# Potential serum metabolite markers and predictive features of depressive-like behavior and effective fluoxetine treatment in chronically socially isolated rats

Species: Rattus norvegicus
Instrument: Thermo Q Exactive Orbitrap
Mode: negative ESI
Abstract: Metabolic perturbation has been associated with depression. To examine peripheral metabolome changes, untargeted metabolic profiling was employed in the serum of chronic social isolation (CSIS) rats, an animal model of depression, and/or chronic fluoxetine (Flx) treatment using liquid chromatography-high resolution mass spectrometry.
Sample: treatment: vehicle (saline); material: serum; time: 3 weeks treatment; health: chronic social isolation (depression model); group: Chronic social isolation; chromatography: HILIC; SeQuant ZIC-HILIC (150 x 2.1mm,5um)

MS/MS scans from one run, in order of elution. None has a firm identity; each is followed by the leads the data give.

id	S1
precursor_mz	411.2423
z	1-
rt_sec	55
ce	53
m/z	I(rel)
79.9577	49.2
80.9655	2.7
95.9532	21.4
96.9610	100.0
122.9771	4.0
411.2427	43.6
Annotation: Likely formula C18H38O5S ([M+HCOO]-, ion C19H39O7S-). This ion alone may not settle the call. (p = 0.72).
Peak assignments: 411.2427 = precursor | 96.9610 = HO4S-

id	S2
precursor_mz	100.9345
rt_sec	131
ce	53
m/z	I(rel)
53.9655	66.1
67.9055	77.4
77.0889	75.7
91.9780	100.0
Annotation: Reads as inorganic or metal-containing ion. (p = 0.65)

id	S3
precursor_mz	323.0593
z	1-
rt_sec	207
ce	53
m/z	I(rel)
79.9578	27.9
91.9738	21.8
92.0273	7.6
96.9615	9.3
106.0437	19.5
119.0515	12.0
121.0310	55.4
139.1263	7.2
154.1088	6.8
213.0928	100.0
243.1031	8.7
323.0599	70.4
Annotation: Formula candidates: C15H13ClFN2O3- (57% of fragment height).

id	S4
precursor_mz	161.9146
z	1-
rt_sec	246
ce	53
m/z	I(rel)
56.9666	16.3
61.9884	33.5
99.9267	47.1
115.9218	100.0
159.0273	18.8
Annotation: Reads as inorganic or metal-containing ion. (p = 0.65)

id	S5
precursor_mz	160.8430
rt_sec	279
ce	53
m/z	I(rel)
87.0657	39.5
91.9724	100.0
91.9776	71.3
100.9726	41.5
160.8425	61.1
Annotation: Reads as inorganic or metal-containing ion. (p = 0.65)

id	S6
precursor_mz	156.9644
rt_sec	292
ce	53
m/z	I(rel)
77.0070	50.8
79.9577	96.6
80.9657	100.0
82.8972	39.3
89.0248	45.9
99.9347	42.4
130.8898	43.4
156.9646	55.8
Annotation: Reads as inorganic or metal-containing ion. (p = 0.65)

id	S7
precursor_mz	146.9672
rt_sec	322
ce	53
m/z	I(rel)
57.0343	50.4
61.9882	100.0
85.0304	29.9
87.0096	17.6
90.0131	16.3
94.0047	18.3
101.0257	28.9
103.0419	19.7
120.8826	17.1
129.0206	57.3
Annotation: Unassigned. The spectrum may be mixed.

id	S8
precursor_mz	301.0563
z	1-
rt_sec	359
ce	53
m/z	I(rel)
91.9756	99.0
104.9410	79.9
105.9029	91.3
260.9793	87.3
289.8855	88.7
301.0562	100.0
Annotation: Reads as inorganic or metal-containing ion. (p = 0.65)
